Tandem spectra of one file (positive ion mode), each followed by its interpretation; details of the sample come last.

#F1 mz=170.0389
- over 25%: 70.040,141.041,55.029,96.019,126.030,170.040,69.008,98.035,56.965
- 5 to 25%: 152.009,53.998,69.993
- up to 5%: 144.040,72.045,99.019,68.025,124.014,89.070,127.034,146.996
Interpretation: [M+H]+ of C5H4N4O3, probably Uric acid, O=c1[nH]c(=O)c2[nH]c(O)nc2[nH]1. Likely class: Imidazopyrimidines. The selected precursor is its M+1 isotope peak. Elutes at 95 s.

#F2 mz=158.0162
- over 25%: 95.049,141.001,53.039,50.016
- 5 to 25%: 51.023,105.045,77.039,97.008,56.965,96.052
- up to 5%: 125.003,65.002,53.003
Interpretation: Not annotated. Elutes at 95 s.

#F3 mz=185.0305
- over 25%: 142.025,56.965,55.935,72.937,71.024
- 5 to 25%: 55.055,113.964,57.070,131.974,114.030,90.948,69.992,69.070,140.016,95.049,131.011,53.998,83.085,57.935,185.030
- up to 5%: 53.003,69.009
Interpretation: Best ion formula, uncertain: C5H5N4O4+. A better scan would help confirm this. Elutes at 95 s.

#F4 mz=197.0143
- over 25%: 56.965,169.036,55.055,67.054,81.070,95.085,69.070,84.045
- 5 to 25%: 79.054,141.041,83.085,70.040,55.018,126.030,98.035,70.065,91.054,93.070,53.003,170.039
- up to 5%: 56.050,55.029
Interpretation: No annotation. Elutes at 96 s.

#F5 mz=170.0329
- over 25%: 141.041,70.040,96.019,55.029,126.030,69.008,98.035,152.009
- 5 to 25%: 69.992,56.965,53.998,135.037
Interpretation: Fragments with one fitting formula: 69.008 C2HN2O+, 55.029 C2H3N2+. Elutes at 96 s.

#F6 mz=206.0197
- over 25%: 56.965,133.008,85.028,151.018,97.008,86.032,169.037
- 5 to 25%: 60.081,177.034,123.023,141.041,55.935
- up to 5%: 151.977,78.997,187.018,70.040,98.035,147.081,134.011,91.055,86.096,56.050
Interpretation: Fragments with one fitting formula: 85.028 C4H5O2+. Elutes at 97 s.

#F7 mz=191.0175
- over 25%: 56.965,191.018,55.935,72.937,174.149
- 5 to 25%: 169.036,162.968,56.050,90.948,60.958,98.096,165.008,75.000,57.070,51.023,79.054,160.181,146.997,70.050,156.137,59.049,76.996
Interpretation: Composition C5H4N4NaO3+; not identified further. This ion alone may not settle the call. Some main peaks are unassigned, so the spectrum may be mixed. Elutes at 97 s.

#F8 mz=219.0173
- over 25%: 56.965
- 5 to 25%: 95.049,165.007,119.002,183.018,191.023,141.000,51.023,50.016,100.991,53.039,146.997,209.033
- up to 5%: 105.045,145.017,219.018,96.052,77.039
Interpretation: Precursor loses C6H10O5 to 56.965. Fragments with one fitting formula: 53.039 C4H5+, 51.023 C4H3+. Elutes at 98 s.

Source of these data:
Organism: Homo sapiens
Instrument: Q Exactive
Material: plasma
Clinical group: first episode psychosis
Title: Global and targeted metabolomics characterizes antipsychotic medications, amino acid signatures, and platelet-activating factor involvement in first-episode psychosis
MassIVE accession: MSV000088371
